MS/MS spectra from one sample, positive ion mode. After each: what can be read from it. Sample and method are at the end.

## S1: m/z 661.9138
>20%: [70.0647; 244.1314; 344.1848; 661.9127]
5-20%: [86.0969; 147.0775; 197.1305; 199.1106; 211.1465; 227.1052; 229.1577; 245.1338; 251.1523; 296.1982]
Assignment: By mass alone: 86.0969 C5H12N+, 70.0647 C4H8N+. Often a marker: 70.0647 (proline immonium); isomers are possible. It comes off at 423 s.

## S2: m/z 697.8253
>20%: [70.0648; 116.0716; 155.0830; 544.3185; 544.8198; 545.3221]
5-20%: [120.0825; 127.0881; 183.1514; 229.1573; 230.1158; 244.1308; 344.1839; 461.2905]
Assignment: By mass alone: 127.0881 C6H11N2O+, 120.0825 C8H10N+, 116.0716 C5H10NO2+, 70.0648 C4H8N+. Often a marker: 70.0648 (proline immonium); isomers are possible. It comes off at 426 s.

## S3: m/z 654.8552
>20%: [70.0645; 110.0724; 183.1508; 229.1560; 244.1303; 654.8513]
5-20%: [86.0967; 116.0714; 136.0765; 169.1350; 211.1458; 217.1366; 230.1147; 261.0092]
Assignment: By mass alone: 169.1350 C9H17N2O+, 116.0714 C5H10NO2+, 86.0967 C5H12N+, 70.0645 C4H8N+. Often a marker: 86.0967 (leucine or isoleucine immonium), 70.0645 (proline immonium); isomers are possible. It comes off at 426 s.

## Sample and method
Source: Burkholderia
Acquired on: impact
Sample: medium: LB; extract: solid-phase extraction; time: 24 h; strain: Burkholderia cenocepacia J2315
Dataset: Burkholderia trimethoprim LB
MassIVE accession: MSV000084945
